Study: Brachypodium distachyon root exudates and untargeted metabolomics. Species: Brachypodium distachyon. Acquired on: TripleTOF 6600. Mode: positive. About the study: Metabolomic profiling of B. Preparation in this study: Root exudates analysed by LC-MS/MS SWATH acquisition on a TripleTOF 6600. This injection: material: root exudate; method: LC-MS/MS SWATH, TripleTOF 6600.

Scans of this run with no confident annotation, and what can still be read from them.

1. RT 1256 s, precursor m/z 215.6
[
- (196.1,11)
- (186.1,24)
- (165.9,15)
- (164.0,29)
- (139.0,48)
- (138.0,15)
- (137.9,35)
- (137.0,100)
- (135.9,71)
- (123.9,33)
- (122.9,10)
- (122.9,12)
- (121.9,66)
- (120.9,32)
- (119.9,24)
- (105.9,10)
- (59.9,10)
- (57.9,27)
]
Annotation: Likely inorganic or metal-containing ion. Confidence 0.80.

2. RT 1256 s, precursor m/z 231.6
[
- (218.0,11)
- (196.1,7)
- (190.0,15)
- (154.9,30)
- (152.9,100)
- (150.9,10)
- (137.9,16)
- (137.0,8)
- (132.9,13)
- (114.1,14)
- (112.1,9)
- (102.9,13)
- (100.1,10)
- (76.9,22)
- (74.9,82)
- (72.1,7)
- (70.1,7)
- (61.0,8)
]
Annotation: Likely inorganic or metal-containing ion. Confidence 0.80.

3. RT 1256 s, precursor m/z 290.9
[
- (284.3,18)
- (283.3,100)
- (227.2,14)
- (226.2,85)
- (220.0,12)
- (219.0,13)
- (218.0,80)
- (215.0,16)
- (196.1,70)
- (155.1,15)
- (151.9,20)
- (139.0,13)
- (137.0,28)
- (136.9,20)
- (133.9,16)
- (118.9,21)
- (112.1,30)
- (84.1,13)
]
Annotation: Likely inorganic or metal-containing ion. This scan alone may not settle the call. Confidence 0.78.

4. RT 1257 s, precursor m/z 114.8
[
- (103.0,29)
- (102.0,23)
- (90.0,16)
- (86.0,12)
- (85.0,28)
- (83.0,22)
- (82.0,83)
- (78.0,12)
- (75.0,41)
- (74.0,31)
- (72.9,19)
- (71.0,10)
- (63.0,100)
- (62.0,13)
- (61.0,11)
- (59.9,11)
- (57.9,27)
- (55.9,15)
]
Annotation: Likely inorganic or metal-containing ion. This scan alone may not settle the call. Confidence 0.78.

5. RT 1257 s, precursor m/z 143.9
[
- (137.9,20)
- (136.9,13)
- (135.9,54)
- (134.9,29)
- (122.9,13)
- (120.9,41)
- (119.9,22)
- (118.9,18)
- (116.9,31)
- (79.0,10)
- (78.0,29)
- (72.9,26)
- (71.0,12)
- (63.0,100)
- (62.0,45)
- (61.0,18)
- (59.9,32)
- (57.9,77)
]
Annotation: Likely inorganic or metal-containing ion. Confidence 0.80.

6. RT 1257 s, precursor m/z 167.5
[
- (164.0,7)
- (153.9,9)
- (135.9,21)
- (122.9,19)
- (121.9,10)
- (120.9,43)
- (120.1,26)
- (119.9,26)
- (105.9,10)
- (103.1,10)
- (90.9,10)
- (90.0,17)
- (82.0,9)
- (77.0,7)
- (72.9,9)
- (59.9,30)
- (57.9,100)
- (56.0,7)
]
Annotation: Likely inorganic or metal-containing ion. Confidence 0.80.

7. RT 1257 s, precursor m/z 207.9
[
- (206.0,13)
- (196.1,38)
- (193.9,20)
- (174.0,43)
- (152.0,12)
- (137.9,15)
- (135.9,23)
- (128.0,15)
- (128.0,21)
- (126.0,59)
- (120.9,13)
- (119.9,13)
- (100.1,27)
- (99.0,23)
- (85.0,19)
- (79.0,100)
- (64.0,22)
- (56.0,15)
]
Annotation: Likely inorganic or metal-containing ion. Confidence 0.80.

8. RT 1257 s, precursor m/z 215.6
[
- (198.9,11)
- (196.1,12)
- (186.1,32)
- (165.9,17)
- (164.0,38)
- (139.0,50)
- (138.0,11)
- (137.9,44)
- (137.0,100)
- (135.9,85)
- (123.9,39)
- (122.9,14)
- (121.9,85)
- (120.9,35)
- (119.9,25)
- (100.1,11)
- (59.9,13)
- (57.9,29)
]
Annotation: Likely inorganic or metal-containing ion. Confidence 0.80.

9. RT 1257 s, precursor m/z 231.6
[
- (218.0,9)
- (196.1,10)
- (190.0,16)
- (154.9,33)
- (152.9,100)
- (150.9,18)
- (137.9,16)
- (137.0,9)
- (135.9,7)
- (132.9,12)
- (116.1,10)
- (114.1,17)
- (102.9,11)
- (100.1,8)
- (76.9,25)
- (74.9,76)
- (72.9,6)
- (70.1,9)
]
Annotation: Likely inorganic or metal-containing ion. Confidence 0.80.

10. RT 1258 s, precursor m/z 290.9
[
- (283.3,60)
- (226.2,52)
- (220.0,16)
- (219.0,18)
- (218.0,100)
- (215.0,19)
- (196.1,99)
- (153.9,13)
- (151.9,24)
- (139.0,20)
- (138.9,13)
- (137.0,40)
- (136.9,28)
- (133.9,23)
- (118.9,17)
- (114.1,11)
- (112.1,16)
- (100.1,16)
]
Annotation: Likely inorganic or metal-containing ion. This scan alone may not settle the call. Confidence 0.78.

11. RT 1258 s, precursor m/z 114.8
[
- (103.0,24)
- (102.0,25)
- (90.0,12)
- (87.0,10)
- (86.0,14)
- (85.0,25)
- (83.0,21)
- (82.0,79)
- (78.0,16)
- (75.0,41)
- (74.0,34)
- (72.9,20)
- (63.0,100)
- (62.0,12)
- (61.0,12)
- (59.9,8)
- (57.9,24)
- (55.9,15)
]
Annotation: Likely inorganic or metal-containing ion. This scan alone may not settle the call. Confidence 0.78.

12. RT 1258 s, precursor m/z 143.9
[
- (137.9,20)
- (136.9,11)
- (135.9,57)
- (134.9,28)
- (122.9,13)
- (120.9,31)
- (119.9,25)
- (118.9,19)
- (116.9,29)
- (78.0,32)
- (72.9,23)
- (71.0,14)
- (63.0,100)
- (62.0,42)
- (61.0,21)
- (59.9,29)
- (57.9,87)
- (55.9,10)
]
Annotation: Likely inorganic or metal-containing ion. Confidence 0.80.

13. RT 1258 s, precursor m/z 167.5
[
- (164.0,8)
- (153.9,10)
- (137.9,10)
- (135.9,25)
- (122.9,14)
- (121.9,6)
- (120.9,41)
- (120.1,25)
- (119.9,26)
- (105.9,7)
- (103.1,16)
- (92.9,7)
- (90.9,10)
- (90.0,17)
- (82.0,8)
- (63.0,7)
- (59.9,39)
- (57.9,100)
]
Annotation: Likely inorganic or metal-containing ion. Confidence 0.80.

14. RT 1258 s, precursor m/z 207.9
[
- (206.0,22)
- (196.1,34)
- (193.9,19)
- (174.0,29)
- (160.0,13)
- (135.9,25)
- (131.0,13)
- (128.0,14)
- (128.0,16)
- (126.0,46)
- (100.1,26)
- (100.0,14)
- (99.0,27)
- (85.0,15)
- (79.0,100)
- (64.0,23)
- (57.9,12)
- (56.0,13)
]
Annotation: Likely inorganic or metal-containing ion. Confidence 0.80.

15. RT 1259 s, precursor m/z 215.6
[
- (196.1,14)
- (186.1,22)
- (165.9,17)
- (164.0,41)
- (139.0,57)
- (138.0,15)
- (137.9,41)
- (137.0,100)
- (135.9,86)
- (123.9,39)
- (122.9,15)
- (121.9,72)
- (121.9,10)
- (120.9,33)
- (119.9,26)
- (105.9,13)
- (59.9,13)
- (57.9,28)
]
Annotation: Likely inorganic or metal-containing ion. Confidence 0.80.
